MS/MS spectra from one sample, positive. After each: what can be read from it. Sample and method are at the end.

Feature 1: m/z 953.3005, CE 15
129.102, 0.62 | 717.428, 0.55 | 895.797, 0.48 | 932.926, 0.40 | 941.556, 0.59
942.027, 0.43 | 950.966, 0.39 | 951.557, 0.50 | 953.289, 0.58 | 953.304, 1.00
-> Reads as multiply charged ion. This ion alone may not settle the call. Confidence 0.90. The spectrum may be mixed. Observed at 7.6 min.

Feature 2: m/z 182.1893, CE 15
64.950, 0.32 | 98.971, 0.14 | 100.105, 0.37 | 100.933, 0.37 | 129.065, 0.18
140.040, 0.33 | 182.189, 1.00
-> Best ion formula, uncertain: C12H24N+. A better scan would help confirm this. Much of the strong signal is not assigned to this ion. Observed at 7.3 min.

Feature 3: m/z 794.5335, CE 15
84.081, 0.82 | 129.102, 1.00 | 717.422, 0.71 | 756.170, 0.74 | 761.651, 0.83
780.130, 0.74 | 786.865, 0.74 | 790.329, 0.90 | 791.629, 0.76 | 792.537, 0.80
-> Reads as multiply charged ion. This ion alone may not settle the call. Confidence 0.90. The spectrum may be mixed. Observed at 7.7 min.

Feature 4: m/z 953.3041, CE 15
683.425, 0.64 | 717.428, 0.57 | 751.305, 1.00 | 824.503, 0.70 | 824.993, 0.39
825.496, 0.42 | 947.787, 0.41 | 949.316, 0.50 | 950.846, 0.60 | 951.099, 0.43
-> Reads as multiply charged ion. This ion alone may not settle the call. Confidence 0.90. The spectrum may be mixed. Observed at 7.5 min.

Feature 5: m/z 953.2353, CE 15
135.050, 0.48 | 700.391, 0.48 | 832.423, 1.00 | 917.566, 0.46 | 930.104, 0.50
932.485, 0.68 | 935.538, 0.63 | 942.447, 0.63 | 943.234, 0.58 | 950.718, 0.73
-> Reads as multiply charged ion. This ion alone may not settle the call. Confidence 0.90. The spectrum may be mixed. Observed at 7.5 min.

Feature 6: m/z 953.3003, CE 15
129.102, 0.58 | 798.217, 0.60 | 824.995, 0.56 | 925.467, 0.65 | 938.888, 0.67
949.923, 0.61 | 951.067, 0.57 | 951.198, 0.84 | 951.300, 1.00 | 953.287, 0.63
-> Reads as multiply charged ion. This ion alone may not settle the call. Confidence 0.90. The spectrum may be mixed. Observed at 7.7 min.

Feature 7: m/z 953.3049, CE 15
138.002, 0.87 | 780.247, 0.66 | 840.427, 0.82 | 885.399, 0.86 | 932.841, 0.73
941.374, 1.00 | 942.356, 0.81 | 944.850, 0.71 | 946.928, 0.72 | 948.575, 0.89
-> Reads as multiply charged ion. This ion alone may not settle the call. Confidence 0.90. The spectrum may be mixed. Observed at 7.7 min.

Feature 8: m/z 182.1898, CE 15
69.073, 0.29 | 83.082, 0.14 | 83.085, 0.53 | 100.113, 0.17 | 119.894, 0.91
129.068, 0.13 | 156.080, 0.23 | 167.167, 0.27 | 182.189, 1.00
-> Best ion formula, uncertain: C12H24N+. Observed at 7.4 min.

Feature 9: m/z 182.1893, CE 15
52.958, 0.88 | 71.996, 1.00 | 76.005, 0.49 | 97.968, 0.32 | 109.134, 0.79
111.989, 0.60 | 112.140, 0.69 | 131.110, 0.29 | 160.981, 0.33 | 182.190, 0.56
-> Ion formula C12H24N+; adduct and structure open. A better scan would help confirm this. Much of the strong signal is not assigned to this ion. Observed at 7.3 min.

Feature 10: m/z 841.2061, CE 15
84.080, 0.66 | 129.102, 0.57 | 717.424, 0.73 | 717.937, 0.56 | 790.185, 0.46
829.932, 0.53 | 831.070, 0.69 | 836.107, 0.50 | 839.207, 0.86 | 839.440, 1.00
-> No formula scored well. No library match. The spectrum may be mixed. Observed at 7.5 min.

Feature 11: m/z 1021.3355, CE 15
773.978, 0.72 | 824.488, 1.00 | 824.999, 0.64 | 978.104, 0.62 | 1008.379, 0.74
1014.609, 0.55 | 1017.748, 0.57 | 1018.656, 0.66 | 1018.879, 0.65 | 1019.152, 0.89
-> Reads as multiply charged ion. This ion alone may not settle the call. Confidence 0.90. The spectrum may be mixed. Observed at 7.6 min.

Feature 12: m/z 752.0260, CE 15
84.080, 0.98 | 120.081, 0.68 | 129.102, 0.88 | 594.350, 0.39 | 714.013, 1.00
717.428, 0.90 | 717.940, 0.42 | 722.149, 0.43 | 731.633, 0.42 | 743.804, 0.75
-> No formula scored well. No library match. The spectrum may be mixed. Observed at 7.7 min.

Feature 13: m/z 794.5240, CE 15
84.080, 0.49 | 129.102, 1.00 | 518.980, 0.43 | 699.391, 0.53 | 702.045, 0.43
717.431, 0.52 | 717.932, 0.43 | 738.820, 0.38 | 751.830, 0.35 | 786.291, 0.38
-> Reads as multiply charged ion. This ion alone may not settle the call. Confidence 0.90. The spectrum may be mixed. Observed at 7.7 min.

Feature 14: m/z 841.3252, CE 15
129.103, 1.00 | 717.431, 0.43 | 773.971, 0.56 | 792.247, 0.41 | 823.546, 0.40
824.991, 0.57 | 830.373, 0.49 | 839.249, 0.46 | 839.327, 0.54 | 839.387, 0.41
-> No formula scored well. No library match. The spectrum may be mixed. Observed at 7.5 min.

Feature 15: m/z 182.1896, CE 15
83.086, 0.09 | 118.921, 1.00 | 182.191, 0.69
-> Best ion formula, uncertain: C12H24N+. A better scan would help confirm this. Much of the strong signal is not assigned to this ion. Observed at 7.3 min.

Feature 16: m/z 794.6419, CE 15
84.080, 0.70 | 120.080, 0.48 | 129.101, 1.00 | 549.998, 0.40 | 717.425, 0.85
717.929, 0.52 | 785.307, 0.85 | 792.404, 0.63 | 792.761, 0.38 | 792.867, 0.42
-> No formula scored well. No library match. The spectrum may be mixed. Observed at 7.6 min.

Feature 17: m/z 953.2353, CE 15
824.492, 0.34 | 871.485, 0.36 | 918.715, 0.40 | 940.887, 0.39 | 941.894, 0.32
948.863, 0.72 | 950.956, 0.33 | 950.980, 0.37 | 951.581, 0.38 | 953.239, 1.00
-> Reads as multiply charged ion. This ion alone may not settle the call. Confidence 0.90. The spectrum may be mixed. Observed at 7.5 min.

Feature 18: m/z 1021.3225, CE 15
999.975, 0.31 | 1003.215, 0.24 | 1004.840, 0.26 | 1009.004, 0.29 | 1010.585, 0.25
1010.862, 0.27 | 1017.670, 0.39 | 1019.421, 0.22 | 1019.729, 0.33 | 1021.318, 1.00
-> Reads as multiply charged ion. This ion alone may not settle the call. Confidence 0.90. The spectrum may be mixed. Observed at 7.5 min.

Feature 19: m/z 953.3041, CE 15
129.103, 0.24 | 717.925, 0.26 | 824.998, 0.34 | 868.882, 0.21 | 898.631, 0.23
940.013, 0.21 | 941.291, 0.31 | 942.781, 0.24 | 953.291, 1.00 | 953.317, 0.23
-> Reads as multiply charged ion. This ion alone may not settle the call. Confidence 0.90. The spectrum may be mixed. Observed at 7.5 min.

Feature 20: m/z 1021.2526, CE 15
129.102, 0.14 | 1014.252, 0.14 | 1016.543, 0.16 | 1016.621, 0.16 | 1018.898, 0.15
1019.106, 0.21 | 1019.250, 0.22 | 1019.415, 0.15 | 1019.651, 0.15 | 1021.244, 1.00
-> Reads as multiply charged ion. This ion alone may not settle the call. Confidence 0.90. The spectrum may be mixed. Observed at 7.7 min.

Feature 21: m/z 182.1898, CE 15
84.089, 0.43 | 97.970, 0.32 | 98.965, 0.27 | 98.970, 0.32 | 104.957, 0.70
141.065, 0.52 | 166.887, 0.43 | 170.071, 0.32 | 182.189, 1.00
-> Best ion formula, uncertain: C12H24N+. Much of the strong signal is not assigned to this ion. Observed at 7.4 min.

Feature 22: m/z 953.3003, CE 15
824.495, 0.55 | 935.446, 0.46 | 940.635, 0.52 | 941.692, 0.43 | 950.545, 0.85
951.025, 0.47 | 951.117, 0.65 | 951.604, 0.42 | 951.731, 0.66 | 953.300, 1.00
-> Reads as multiply charged ion. This ion alone may not settle the call. Confidence 0.90. The spectrum may be mixed. Observed at 7.7 min.

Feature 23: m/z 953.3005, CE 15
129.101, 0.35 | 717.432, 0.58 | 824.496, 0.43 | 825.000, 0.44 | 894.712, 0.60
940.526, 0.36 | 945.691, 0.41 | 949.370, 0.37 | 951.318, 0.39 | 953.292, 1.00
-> Reads as multiply charged ion. This ion alone may not settle the call. Confidence 0.90. The spectrum may be mixed. Observed at 7.6 min.

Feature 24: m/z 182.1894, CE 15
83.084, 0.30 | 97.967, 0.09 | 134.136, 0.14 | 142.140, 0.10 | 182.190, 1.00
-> Best ion formula, uncertain: C12H24N+. Observed at 7.4 min.

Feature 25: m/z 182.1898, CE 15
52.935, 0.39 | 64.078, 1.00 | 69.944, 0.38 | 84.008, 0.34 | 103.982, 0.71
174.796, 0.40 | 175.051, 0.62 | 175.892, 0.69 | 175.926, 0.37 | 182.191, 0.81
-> Best ion formula, uncertain: C12H24N+. A better scan would help confirm this. Much of the strong signal is not assigned to this ion. Observed at 7.3 min.

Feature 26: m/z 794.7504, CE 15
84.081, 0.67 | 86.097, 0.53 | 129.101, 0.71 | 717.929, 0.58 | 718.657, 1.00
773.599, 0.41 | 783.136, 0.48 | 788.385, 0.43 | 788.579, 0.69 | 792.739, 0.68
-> No formula scored well. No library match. The spectrum may be mixed. Observed at 7.5 min.

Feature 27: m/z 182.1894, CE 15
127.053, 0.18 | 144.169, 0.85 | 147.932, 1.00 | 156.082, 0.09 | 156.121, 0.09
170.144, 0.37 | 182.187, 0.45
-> Best ion formula, uncertain: C12H24N+. A better scan would help confirm this. Much of the strong signal is not assigned to this ion. Observed at 7.4 min.

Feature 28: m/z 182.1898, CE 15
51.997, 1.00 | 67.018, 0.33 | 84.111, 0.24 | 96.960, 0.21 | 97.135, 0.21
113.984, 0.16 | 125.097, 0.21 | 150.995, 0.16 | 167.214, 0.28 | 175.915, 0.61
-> Best ion formula, uncertain: C12H24N+. Much of the strong signal is not assigned to this ion. Observed at 7.4 min.

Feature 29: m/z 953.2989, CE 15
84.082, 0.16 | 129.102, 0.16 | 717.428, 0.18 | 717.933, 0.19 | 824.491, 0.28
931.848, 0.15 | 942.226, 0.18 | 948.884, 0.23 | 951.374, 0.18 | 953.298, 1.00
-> Reads as multiply charged ion. This ion alone may not settle the call. Confidence 0.90. The spectrum may be mixed. Observed at 7.5 min.

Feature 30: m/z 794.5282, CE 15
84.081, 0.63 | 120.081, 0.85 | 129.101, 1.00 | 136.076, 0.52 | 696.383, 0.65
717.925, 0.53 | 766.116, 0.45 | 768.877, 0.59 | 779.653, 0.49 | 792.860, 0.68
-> Reads as multiply charged ion. This ion alone may not settle the call. Confidence 0.90. The spectrum may be mixed. Observed at 7.7 min.

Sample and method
Instrument: Waters SYNAPT G2-S
